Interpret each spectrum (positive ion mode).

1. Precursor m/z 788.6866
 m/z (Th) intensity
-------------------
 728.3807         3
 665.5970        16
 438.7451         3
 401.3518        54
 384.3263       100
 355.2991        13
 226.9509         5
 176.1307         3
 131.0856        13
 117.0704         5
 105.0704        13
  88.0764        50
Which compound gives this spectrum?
Low-mass fragments fit 131.0856 C10H11+, 105.0704 C8H9+, 88.0764 C4H10NO+. Eluted at 35.6 min.

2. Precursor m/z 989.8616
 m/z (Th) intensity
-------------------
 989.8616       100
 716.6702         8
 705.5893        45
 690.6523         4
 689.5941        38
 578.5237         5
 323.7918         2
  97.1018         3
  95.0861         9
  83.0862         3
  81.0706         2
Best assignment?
Low-mass fragments fit 97.1018 C7H13+, 95.0861 C7H11+, 83.0862 C6H11+. Eluted at 35.6 min.

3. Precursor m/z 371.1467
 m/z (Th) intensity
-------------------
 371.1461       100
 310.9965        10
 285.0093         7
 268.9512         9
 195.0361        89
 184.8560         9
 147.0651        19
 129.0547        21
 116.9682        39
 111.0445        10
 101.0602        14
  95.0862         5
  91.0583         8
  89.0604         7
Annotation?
Likely metal adduct ion. Eluted at 35.6 min.

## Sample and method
Sample origin: Homo sapiens
Instrument: Exactive (Thermo Scientific)
Study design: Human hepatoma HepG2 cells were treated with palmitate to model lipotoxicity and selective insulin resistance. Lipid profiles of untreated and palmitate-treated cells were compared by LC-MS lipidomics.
Strain: HepG2
Extract: chloroform/methanol
Material: hepatoma cells
Treatment: untreated control
Dataset: MetaboLights MTBLS582 - GNPS Global Analyses of Selective Insulin Resistance in Hepatocytes due to Palmitate Lipotoxicity
